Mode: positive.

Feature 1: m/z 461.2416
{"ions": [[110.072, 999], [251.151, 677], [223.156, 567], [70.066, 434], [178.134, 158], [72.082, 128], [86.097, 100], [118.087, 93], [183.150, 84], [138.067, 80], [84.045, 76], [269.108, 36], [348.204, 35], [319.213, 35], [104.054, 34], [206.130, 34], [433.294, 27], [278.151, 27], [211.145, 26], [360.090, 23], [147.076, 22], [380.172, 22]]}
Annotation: Small ions: 138.067 C6H8N3O+, 118.087 C5H12NO2+, 110.072 C5H8N3+, 84.045 C4H6NO+. It comes off at 55 s.

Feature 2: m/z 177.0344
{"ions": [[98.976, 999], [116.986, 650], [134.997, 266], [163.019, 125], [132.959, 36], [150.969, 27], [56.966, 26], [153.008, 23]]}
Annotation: Probably not a sample metabolite as such: calcium adduct ion, CaC7H9N2O+. It comes off at 57 s.

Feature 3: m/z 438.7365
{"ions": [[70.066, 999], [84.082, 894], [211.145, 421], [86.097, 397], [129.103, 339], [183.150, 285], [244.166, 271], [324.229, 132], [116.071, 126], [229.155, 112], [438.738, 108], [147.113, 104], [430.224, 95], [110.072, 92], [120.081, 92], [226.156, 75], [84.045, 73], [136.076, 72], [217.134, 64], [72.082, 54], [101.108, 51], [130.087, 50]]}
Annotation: Small ions: 147.113 C6H15N2O2+, 136.076 C8H10NO+, 129.103 C6H13N2O+, 120.081 C8H10N+, 116.071 C5H10NO2+, 110.072 C5H8N3+, 101.108 C5H13N2+, 86.097 C5H12N+, 84.082 C5H10N+, 84.045 C4H6NO+. It comes off at 54 s.

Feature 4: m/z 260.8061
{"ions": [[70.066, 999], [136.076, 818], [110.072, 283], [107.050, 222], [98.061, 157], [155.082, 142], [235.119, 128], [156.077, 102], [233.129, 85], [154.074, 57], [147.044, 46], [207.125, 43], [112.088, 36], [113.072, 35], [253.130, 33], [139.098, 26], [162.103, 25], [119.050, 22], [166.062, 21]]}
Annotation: Unassigned. It comes off at 59 s.

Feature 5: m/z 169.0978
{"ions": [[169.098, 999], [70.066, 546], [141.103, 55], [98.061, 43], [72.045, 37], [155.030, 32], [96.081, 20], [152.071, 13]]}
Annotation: [M+H]+ of C8H12N2O2, probably Cyclo(-Ala-Pro), CC1N=C(O)C2CCCN2C1=O. Class: Carboxylic acids and derivatives. It comes off at 51 s.
Possible structures for C8H12N2O2 [M+H]+ (probability): Cyclo(-Ala-Pro), CC1N=C(O)C2CCCN2C1=O (71%); not listed (29%)
Peak assignments: 70.066 C4H8N+ pyrrolinium (proline/pyrrolidine immonium); 72.045 C3H6NO+ loss of C5H7NO; 98.061 C5H8NO+ loss of C3H5NO; 141.103 C7H13N2O+ loss of CO; 169.098 precursor

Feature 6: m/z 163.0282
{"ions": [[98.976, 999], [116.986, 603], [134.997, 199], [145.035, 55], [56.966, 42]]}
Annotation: Reads as inorganic or metal-containing ion. It comes off at 57 s.

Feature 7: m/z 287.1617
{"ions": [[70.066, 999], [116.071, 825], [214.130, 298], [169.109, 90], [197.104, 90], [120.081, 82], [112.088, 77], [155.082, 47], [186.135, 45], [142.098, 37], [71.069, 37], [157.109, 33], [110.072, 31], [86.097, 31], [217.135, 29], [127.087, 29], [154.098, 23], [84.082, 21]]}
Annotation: Best ion formula, uncertain: C13H23N2O5+. It comes off at 52 s.
Peak assignments: 70.066 C4H8N+; 116.071 C5H10NO2+; 120.081 C8H10N+; 155.082 C7H11N2O2+

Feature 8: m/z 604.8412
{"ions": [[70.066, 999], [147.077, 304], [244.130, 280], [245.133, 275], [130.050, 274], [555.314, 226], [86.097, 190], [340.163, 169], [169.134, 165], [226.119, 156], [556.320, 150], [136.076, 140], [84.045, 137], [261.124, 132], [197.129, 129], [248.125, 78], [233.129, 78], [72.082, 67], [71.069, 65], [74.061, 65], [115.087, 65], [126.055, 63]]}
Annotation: Small ions: 169.134 C9H17N2O+, 147.077 C5H11N2O3+, 136.076 C8H10NO+, 130.050 C5H8NO3+, 126.055 C6H8NO2+, 115.087 C5H11N2O+, 86.097 C5H12N+, 84.045 C4H6NO+, 72.082 C4H10N+. It comes off at 55 s.

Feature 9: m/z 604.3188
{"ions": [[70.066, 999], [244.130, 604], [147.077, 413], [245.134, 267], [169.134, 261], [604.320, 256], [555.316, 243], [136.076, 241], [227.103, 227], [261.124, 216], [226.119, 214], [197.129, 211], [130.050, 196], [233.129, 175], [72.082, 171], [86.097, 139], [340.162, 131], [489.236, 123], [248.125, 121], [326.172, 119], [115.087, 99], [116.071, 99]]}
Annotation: Small ions: 169.134 C9H17N2O+, 147.077 C5H11N2O3+, 136.076 C8H10NO+, 130.050 C5H8NO3+, 116.071 C5H10NO2+, 115.087 C5H11N2O+, 86.097 C5H12N+. It comes off at 52 s.

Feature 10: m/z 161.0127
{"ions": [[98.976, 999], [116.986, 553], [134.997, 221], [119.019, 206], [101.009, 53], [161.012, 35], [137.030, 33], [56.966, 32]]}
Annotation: Probably not a sample metabolite as such: magnesium adduct ion, MgC4H9O3S+. It comes off at 58 s.

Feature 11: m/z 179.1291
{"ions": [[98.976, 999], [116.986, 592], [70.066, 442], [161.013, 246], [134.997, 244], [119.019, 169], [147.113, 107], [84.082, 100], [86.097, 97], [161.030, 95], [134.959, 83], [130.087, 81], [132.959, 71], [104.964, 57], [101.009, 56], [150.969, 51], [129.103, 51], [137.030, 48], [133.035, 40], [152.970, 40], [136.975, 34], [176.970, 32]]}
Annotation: Small ions: 86.097 C5H12N+, 84.082 C5H10N+. It comes off at 58 s.

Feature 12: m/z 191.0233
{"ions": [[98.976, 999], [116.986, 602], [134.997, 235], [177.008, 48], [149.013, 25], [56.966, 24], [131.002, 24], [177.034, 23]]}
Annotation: Probably not a sample metabolite as such: calcium adduct ion, CaC5H11O5+. It comes off at 51 s.

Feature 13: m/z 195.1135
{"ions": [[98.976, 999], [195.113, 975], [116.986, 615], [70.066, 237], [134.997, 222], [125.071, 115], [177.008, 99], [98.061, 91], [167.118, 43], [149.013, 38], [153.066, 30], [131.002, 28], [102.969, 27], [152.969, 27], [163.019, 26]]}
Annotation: Best ion formula, uncertain: C10H15N2O2+. Some main peaks are unassigned, so the spectrum may be mixed. It comes off at 50 s.

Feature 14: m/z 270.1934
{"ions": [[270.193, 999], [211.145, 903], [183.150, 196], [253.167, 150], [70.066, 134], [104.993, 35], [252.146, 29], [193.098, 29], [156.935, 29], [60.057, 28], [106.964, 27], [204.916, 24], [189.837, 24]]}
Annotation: [M+H]+ of C12H23N5O2; a weak lead is cyclo(L-Leu-Arg), CC(C)CC1NC(=O)C(CCCNC(=N)N)NC1=O or something close to it. It comes off at 56 s.
Possible structures for C12H23N5O2 [M+H]+ (probability): cyclo(L-Leu-Arg), CC(C)CC1NC(=O)C(CCCNC(=N)N)NC1=O (24%); CCC(C)C1NC(=O)C(CCCNC(=N)N)NC1=O (in silico) (7%); not listed (69%)
Peak assignments: 70.066 C4H8N+; 183.150 C10H19N2O+ loss of C2H5N3O; 211.145 C11H19N2O2+ loss of CH5N3; 253.167 C12H21N4O2+ loss of NH3; 270.193 precursor

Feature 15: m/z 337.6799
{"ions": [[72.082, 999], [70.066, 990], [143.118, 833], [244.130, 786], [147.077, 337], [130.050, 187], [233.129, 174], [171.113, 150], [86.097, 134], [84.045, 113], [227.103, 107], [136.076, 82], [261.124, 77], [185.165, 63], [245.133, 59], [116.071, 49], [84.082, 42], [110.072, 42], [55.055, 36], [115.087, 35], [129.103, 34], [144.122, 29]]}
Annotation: Small ions: 136.076 C8H10NO+, 130.050 C5H8NO3+, 86.097 C5H12N+, 84.045 C4H6NO+. It comes off at 50 s.

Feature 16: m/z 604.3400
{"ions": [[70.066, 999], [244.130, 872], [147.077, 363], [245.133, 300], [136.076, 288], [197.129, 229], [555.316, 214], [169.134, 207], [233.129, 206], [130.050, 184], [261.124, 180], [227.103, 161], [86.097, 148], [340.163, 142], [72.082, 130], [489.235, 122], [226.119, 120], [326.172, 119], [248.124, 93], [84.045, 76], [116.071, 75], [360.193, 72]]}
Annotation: Small ions: 169.134 C9H17N2O+, 147.077 C5H11N2O3+, 136.076 C8H10NO+, 130.050 C5H8NO3+, 116.071 C5H10NO2+, 86.097 C5H12N+. It comes off at 55 s.

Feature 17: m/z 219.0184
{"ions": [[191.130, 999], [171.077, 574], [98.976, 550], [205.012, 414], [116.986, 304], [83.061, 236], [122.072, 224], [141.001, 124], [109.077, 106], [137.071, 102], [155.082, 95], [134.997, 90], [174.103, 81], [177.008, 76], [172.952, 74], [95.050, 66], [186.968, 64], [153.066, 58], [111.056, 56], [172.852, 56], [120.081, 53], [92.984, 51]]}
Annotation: Small ions: 111.056 C5H7N2O+. It comes off at 59 s.

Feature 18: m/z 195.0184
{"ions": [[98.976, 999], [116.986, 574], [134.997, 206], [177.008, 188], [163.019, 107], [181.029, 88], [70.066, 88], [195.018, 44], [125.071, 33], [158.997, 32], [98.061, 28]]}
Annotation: Probably not a sample metabolite as such: calcium adduct ion, CaC4H11O6+. It comes off at 57 s.

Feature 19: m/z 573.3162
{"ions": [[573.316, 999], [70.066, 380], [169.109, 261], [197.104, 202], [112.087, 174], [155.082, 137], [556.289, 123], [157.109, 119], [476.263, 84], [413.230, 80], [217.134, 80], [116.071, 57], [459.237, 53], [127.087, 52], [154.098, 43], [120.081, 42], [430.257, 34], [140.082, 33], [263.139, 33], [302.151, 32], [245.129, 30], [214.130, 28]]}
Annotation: [M+H]+ of C27H40N8O6; a weak lead is NC(N)=NCCCC(N)C(=O)NCC(=O)N1CCCC1C(=O)NC(Cc1ccccc1)C(=O)N1CCCC1C(=O)O or something close to it. Class: Polypeptides. It comes off at 49 s.
Peak assignments: 70.066 C4H8N+; 112.087 C5H10N3+; 116.071 C5H10NO2+; 120.081 C8H10N+; 127.087 C6H11N2O+; 140.082 C6H10N3O+; 154.098 C7H12N3O+; 155.082 C7H11N2O2+; 157.109 C6H13N4O+; 169.109 C7H13N4O+; 197.104 C8H13N4O2+; 214.130 C8H16N5O2+; 217.134 C13H17N2O+; 245.129 C14H17N2O2+; 263.139 C14H19N2O3+; 302.151 C16H20N3O3+; 413.230 C21H29N6O3+; 430.257 C21H32N7O3+; 459.237 C22H31N6O5+; 476.263 C22H34N7O5+ loss of C5H7NO; 556.289 C27H38N7O6+ loss of NH3; 573.316 precursor

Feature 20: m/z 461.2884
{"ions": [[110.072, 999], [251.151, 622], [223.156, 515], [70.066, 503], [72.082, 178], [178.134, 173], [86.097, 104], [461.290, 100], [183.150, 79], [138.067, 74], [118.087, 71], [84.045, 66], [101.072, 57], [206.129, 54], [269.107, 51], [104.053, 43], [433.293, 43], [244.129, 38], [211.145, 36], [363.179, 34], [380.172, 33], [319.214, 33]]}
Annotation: Best ion formula, uncertain: C23H37N6O4+. It comes off at 51 s.
Peak assignments: 70.066 C4H8N+; 72.082 C4H10N+; 84.045 C4H6NO+; 86.097 C5H12N+; 101.072 C4H9N2O+; 110.072 C5H8N3+; 118.087 C5H12NO2+; 138.067 C6H8N3O+; 178.134 C10H16N3+; 183.150 C10H19N2O+; 206.129 C11H16N3O+; 223.156 C11H19N4O+; 251.151 C12H19N4O2+; 433.293 C22H37N6O3+ loss of CO; 461.290 precursor

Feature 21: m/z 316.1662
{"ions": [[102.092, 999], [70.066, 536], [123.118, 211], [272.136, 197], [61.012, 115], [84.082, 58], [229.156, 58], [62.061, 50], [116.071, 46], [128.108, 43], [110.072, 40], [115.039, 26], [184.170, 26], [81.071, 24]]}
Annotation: Small ions: 123.118 C9H15+, 102.092 C5H12NO+, 84.082 C5H10N+. It comes off at 55 s.

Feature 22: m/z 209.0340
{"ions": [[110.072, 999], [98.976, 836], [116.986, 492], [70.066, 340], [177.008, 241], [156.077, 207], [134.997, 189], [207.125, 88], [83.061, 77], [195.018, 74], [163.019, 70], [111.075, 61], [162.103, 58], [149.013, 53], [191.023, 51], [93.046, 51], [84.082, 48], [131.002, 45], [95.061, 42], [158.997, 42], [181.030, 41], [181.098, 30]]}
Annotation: Probably not a sample metabolite as such: calcium adduct ion, CaC6H12NO3Na+. It comes off at 58 s.

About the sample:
Sample origin: Pseudomonas fluorescens
Mass spectrometer: Q Exactive
Preparation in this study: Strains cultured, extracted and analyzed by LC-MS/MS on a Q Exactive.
Sample metadata: strain: FW300-N2E3
Dataset: Tiny Earth JGI strains Batch 1
MassIVE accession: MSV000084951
